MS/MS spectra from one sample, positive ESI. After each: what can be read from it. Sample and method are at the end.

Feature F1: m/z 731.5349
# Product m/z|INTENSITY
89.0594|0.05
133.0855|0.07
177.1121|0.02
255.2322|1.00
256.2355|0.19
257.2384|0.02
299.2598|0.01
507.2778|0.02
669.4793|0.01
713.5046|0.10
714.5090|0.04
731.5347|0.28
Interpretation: Ion formula probably C37H77O13+. What was isolated is the M+2 isotope of that ion. (p = 0.74). It comes off at 6.9 min.

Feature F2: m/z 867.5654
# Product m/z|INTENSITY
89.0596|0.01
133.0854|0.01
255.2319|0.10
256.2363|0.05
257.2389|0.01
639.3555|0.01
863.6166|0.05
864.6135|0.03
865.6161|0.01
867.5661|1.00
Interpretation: Ion formula probably C42H84NaO16+. Another ion of the same compound would help confirm this. It comes off at 6.8 min.

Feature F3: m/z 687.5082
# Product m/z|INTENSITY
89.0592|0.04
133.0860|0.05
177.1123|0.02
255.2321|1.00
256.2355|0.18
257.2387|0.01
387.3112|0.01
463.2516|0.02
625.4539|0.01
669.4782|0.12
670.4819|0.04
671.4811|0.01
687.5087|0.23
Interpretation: Ion formula probably C35H73O12+. What was isolated is the M+2 isotope of that ion. (p = 0.69). It comes off at 6.9 min.

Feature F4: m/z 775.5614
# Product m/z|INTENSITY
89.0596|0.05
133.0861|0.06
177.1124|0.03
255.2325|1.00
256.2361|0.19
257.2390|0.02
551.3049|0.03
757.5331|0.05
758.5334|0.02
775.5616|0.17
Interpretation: Ion formula probably C39H81O14+. What was isolated is the M+2 isotope of that ion. (p = 0.68). It comes off at 6.8 min.

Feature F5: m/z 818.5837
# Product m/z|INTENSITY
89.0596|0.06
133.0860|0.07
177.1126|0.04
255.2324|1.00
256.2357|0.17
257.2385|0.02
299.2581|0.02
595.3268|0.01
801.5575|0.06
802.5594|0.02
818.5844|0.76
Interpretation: [M+NH4]+ of C40H80O15; probably CCCCCCCCCCCCCC(=O)OCCOCCOCCOCCOCCOCCOCCOCCOCCOCCOCCOCCOCCO or a near isomer. (p = 0.78). It comes off at 6.8 min.
Candidates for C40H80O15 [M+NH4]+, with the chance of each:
  0.78 CCCCCCCCCCCCCC(=O)OCCOCCOCCOCCOCCOCCOCCOCCOCCOCCOCCOCCOCCO
  0.22 none of these
Peak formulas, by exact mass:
  818.5844: precursor
  801.5575: C40H81O15+ (NH3 lost)
  255.2324: C16H31O2+
  89.0596: C4H9O2+

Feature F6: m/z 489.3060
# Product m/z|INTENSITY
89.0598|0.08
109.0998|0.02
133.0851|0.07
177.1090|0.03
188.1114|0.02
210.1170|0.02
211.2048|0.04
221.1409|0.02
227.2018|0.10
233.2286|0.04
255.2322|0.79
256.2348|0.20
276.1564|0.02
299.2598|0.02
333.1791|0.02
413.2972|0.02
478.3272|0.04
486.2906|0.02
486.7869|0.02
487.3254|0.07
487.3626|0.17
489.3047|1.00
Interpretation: Ion formula probably C25H45O9+. The call may need more than this one scan. (p = 0.76). It comes off at 6.8 min.
Peak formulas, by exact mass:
  489.3047: precursor
  255.2322: C16H31O2+
  211.2048: C14H27O+
  89.0598: C4H9O2+

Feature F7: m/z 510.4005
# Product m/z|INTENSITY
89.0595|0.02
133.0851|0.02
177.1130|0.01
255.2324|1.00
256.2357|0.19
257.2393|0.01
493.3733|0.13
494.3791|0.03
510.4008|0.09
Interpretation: [M+NH4]+ of C26H52O8; a weak lead is CCCCCCCCCCCCCC(=O)OCCOCCOCCOCCOCCOCCO or something close to it. (p = 0.60). It comes off at 7.0 min.
Candidates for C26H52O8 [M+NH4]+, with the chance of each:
  0.60 CCCCCCCCCCCCCC(=O)OCCOCCOCCOCCOCCOCCO
  0.40 none of these
Peak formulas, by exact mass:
  510.4008: precursor
  493.3733: C26H53O8+ (NH3 lost)
  255.2324: C16H31O2+

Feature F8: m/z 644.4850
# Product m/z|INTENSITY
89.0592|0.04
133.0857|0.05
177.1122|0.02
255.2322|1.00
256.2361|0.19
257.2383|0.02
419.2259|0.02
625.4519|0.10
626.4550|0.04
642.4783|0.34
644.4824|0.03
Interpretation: Ion formula probably C34H71KNO7+. Another ion of the same compound would help confirm this. (p = 0.73). It comes off at 6.9 min.
Peak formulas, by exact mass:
  255.2322: C16H31O2+

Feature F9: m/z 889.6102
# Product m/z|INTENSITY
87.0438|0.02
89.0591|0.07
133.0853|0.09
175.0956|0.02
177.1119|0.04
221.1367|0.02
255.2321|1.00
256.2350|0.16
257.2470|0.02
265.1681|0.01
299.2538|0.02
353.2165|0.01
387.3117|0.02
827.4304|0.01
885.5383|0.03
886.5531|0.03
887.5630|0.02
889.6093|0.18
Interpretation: [M+H]+ of C44H88O17; a weak lead is CCCCCCCCCCCCCC(=O)OCCOCCOCCOCCOCCOCCOCCOCCOCCOCCOCCOCCOCCOCCOCCO or something close to it. (p = 0.65). It comes off at 6.8 min.
Candidates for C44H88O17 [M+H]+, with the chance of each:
  0.65 CCCCCCCCCCCCCC(=O)OCCOCCOCCOCCOCCOCCOCCOCCOCCOCCOCCOCCOCCOCCOCCO
  0.35 none of these
Peak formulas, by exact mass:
  889.6093: precursor
  255.2321: C16H31O2+
  89.0591: C4H9O2+

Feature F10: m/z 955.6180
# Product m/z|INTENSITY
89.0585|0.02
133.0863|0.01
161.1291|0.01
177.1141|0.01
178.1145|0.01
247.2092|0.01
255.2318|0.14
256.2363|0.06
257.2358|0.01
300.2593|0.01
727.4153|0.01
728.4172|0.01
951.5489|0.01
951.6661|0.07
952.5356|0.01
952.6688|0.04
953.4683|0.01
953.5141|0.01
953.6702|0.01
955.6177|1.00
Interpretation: Ion formula C46H92NaO18+; adduct and structure open. Another ion of the same compound would help confirm this. It comes off at 6.8 min.

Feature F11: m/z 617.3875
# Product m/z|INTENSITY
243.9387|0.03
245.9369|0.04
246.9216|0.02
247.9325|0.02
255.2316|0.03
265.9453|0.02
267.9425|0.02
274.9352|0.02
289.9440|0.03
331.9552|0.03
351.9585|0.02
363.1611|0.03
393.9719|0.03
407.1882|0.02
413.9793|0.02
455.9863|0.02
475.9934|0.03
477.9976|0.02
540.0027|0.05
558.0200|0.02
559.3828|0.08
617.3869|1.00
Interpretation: Ion formula probably C30H58NaO11+. A better scan would help confirm this. It comes off at 6.9 min.

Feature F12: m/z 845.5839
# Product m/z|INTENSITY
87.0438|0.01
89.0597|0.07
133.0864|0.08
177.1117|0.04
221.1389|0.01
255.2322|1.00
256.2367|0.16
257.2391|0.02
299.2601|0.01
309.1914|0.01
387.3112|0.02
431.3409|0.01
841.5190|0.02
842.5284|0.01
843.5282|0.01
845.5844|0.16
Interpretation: [M+H]+ of C42H84O16; a weak lead is CCCCCCCCCCCCCC(=O)OCCOCCOCCOCCOCCOCCOCCOCCOCCOCCOCCOCCOCCOCCO or something close to it. (p = 0.62). It comes off at 6.8 min.
Candidates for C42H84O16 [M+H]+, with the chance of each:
  0.62 CCCCCCCCCCCCCC(=O)OCCOCCOCCOCCOCCOCCOCCOCCOCCOCCOCCOCCOCCOCCO
  0.38 none of these
Peak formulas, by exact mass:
  845.5844: precursor
  255.2322: C16H31O2+
  177.1117: C8H17O4+
  89.0597: C4H9O2+

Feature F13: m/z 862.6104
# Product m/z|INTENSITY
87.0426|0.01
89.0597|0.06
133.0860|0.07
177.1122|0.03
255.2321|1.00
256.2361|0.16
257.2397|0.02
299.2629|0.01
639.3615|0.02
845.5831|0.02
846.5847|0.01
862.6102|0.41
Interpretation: [M+NH4]+ of C42H84O16; probably CCCCCCCCCCCCCC(=O)OCCOCCOCCOCCOCCOCCOCCOCCOCCOCCOCCOCCOCCOCCO or a near isomer. (p = 0.78). It comes off at 6.8 min.
Candidates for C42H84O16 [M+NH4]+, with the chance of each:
  0.78 CCCCCCCCCCCCCC(=O)OCCOCCOCCOCCOCCOCCOCCOCCOCCOCCOCCOCCOCCOCCO
  0.22 none of these
Peak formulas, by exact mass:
  862.6102: precursor
  255.2321: C16H31O2+
  89.0597: C4H9O2+

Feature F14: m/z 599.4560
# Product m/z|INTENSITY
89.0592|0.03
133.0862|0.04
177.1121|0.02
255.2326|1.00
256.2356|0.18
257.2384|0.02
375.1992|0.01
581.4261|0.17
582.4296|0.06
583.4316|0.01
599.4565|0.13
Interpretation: Ion formula probably C31H65O10+. What was isolated is the M+2 isotope of that ion. (p = 0.70). It comes off at 6.9 min.

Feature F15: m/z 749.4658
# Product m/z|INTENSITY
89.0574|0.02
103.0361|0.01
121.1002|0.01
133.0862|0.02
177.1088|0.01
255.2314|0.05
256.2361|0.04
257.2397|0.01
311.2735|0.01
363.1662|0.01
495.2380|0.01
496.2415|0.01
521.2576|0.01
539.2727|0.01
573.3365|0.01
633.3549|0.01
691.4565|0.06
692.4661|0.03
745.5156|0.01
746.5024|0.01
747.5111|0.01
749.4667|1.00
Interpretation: Ion formula probably C36H70NaO14+. Another ion of the same compound would help confirm this. (p = 0.66). It comes off at 6.9 min.
Peak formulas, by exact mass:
  749.4667: precursor
  691.4565: C34H68NaO12+ (C2H2O2 lost)
  521.2576: C22H42NaO12+
  495.2380: C20H40NaO12+
  363.1662: C16H27O9+
  311.2735: C23H35+
  255.2314: C16H31O2+
  121.1002: C9H13+

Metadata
Sample origin: Homo sapiens
Instrument: maXis
Study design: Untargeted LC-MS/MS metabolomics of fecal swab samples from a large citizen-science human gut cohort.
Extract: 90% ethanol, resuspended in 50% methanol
Clinical group: healthy
Material: feces
Study: AmericanGut3K dataset
Accession: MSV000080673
